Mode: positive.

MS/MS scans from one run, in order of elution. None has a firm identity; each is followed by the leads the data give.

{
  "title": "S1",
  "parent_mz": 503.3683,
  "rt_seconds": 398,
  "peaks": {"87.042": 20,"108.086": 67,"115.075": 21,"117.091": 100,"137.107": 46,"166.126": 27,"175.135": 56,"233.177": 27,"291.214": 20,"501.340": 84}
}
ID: By mass alone: 117.091 C6H13O2+, 115.075 C6H11O2+.

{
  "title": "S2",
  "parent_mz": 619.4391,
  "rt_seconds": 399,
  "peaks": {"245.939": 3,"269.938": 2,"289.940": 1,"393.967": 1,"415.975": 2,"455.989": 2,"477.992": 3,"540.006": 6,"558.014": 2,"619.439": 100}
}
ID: The ion is C31H64NaO10+. This ion alone may not settle the call.

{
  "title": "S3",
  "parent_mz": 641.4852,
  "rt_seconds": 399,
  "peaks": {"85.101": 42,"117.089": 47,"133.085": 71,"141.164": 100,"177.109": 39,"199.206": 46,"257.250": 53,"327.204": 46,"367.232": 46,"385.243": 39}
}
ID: Ion formula probably C33H69O11+. This scan alone may not settle the call.

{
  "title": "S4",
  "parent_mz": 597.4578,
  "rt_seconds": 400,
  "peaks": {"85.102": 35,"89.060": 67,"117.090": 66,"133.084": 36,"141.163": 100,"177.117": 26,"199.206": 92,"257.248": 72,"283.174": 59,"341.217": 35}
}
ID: Likely CCCCCCCCCCOCC(C)OCC(C)OCC(C)OCCOCCOCCOCCOCCOCCO or a close isomer (C31H64O10, [M+H]+). Class: Organooxygen compounds. Confidence 0.70.
Candidates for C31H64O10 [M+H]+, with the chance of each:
  CCCCCCCCCCOCC(C)OCC(C)OCC(C)OCCOCCOCCOCCOCCOCCO 0.70
  none of these 0.30

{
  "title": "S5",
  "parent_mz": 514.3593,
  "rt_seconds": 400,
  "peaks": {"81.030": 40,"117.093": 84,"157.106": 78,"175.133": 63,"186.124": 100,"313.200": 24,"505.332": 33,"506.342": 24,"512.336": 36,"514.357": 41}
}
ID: Not annotated.

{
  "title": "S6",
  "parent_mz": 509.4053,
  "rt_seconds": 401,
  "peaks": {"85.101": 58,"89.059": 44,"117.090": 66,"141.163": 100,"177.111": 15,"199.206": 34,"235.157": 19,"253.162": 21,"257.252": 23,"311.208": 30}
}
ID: Likely formula C27H56O8 ([M+H]+, ion C27H57O8+). This scan alone may not settle the call. Confidence 0.73.

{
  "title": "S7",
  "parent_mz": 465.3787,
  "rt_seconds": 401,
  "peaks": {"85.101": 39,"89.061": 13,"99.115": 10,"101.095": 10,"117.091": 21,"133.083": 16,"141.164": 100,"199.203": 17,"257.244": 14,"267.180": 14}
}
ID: Likely formula C25H52O7 ([M+H]+, ion C25H53O7+). This scan alone may not settle the call. Confidence 0.81.
Candidates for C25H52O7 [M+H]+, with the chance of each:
  CCCCCCCCCCCCCOCCOCCOCCOCCOCCOCCO 0.31
  CCCCCCC(CCCCC)COCCOCCOCCOCCOCCOCCO 0.03
  CCCCCCCC(CCCCC)OCCOCCOCCOCCOCCOCCO 0.03
  none of these 0.63

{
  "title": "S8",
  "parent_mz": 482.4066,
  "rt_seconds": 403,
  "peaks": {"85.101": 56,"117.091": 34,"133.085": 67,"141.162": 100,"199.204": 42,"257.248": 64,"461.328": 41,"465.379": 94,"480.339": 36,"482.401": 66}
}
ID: Mass differences fit NH3 to 465.379. Ion formula probably C25H56NO7+. This ion alone may not settle the call.

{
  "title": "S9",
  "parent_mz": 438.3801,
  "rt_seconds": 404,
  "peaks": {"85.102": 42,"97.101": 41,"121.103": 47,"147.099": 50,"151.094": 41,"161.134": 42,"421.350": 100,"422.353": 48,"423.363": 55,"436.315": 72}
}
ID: Ion formula probably C23H52NO6+. This scan alone may not settle the call. Much of the strong signal is not assigned to this ion.

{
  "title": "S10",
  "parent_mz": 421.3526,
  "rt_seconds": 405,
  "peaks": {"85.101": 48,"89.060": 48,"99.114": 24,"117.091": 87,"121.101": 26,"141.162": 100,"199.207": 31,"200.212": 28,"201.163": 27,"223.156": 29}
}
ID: By mass alone: 121.101 C9H13+, 117.091 C6H13O2+, 89.060 C4H9O2+, 85.101 C6H13+. Often a marker: 89.060 (polyethylene glycol unit); isomers are possible.

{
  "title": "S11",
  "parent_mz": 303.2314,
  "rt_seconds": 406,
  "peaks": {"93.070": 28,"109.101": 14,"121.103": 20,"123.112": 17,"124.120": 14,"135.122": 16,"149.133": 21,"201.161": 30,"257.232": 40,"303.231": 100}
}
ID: The ion is C20H31O2+.

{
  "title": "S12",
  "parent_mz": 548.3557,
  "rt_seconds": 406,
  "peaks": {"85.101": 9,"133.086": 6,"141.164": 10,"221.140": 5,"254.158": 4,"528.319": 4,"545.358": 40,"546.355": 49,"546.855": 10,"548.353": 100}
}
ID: By mass alone: 141.164 C10H21+, 133.086 C6H13O3+, 85.101 C6H13+.

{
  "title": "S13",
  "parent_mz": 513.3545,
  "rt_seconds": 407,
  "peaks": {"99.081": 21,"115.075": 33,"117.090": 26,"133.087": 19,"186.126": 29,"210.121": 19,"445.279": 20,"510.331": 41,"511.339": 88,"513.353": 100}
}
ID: By mass alone: 99.081 C6H11O+.

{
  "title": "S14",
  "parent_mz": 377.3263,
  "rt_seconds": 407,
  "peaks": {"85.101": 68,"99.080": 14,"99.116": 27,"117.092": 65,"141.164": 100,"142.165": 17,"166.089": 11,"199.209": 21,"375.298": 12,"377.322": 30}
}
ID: Likely formula C21H44O5 ([M+H]+, ion C21H45O5+). This scan alone may not settle the call. Confidence 0.75.
Candidates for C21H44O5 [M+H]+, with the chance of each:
  2-[2-[2-(2-tridecoxyethoxy)ethoxy]ethoxy]ethanol, CCCCCCCCCCCCCOCCOCCOCCOCCO 0.10
  none of these 0.90

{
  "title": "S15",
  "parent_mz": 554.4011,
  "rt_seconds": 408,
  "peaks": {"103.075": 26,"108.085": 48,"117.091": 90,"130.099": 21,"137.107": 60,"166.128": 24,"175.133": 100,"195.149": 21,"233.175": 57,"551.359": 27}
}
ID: By mass alone: 137.107 C8H13N2+, 117.091 C6H13O2+, 103.075 C5H11O2+.

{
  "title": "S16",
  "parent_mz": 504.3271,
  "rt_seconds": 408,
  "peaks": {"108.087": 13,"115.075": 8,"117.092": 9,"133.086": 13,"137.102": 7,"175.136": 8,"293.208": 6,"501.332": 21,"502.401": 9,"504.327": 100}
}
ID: By mass alone: 133.086 C6H13O3+, 117.092 C6H13O2+. Often a marker: 133.086 (polyethylene glycol unit); isomers are possible.

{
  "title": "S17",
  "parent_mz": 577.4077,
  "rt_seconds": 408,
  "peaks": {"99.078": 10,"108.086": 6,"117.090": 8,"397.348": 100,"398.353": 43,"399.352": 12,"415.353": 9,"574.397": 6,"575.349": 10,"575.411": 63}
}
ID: Ion formula probably C34H57O7+. This scan alone may not settle the call. Confidence 0.81.
Candidates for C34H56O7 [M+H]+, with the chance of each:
  CC1CCC2(CC3CC4C5CCC6CC(OC7OC(CO)C(O)C(O)C7O)CCC6(C)C5CCC4(C)C3C2C)OC1 0.10
  CC(C)C(C)CCC(C)C1CCC2C3CC=C4CC(OC5OC(CO)C(O)C(O)C5O)CCC4(C)C3C(=O)CC12C 0.09
  none of these 0.81

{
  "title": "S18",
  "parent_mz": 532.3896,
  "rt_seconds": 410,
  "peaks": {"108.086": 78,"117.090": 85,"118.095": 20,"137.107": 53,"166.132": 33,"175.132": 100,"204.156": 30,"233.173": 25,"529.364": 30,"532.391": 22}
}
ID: By mass alone: 137.107 C8H13N2+.

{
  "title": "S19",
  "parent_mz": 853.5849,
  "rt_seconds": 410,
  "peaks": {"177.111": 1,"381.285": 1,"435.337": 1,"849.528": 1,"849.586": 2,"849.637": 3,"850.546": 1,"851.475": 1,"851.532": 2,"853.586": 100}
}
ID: Ion formula probably C42H86NaO15+. This ion alone may not settle the call.

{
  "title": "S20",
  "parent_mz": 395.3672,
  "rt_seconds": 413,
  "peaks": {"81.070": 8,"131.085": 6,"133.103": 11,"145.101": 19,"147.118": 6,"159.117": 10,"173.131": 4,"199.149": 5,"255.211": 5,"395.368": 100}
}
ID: Ion formula probably C29H47+. Confidence 0.88.
Candidates, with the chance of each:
  Ikshusterol, CCC(CCC(C)C1CCC2C3C(O)C=C4CC(O)CCC4(C)C3CCC12C)C(C)C as [M+H-2H2O]+ 0.19
  Stigmast-4-ene-3,6-diol, CCC(CCC(C)C1CCC2C3CC(O)C4=CC(O)CCC4(C)C3CCC12C)C(C)C as [M+H-2H2O]+ 0.04
  CCC(CCC(C)C1CCC2C3C=CC4=CC=CCC4(C)C3CCC12C)C(C)C as [M+H]+ 0.04
  none of these 0.73

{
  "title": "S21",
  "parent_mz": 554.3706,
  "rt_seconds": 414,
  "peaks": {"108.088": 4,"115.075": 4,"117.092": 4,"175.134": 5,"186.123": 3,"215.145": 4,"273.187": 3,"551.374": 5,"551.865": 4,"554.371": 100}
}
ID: By mass alone: 117.092 C6H13O2+.

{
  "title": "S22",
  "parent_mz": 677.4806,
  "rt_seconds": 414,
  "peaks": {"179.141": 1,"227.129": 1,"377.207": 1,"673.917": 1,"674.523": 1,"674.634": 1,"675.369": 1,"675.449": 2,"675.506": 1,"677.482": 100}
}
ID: The ion is C34H70NaO11+. This ion alone may not settle the call.

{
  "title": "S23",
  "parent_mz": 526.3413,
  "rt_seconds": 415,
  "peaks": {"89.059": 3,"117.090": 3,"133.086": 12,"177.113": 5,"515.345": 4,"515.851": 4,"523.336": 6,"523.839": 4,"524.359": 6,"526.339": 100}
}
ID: By mass alone: 133.086 C6H13O3+, 89.059 C4H9O2+. Often a marker: 133.086 (polyethylene glycol unit), 89.059 (polyethylene glycol unit); isomers are possible.

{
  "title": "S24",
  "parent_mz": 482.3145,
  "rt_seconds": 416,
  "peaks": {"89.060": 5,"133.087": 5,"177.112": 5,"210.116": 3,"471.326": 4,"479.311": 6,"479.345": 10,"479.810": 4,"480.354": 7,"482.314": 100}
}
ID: By mass alone: 133.087 C6H13O3+, 89.060 C4H9O2+. Often a marker: 133.087 (polyethylene glycol unit), 89.060 (polyethylene glycol unit); isomers are possible.

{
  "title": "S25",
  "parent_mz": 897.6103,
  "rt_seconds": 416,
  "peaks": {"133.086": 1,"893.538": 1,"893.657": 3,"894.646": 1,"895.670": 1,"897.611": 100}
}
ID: Ion formula probably C44H90NaO16+. This ion alone may not settle the call.

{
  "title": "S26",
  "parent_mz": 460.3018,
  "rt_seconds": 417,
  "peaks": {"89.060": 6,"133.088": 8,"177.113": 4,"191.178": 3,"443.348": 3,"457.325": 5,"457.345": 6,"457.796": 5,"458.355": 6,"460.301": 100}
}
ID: No confident match or formula.

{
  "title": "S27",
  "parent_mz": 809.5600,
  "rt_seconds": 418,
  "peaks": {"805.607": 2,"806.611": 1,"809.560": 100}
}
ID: Ion formula probably C40H82NaO14+. This ion alone may not settle the call.

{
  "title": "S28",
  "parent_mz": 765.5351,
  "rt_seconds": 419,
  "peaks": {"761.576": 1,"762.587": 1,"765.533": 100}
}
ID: Ion formula probably C38H78NaO13+. This ion alone may not settle the call.

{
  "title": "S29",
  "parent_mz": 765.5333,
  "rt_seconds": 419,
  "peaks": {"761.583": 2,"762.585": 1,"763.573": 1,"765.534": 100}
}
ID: Ion formula probably C38H78NaO13+. This ion alone may not settle the call.

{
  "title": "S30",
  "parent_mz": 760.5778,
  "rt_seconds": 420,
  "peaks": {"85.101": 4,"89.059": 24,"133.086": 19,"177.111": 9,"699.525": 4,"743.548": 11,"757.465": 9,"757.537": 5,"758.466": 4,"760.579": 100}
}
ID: Ion formula probably C38H82NO13+. This scan alone may not settle the call. Confidence 0.80.
Candidates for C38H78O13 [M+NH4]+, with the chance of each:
  CCCCCCCCCCCCCCOCCOCCOCCOCCOCCOCCOCCOCCOCCOCCOCCOCCO 0.22
  none of these 0.78
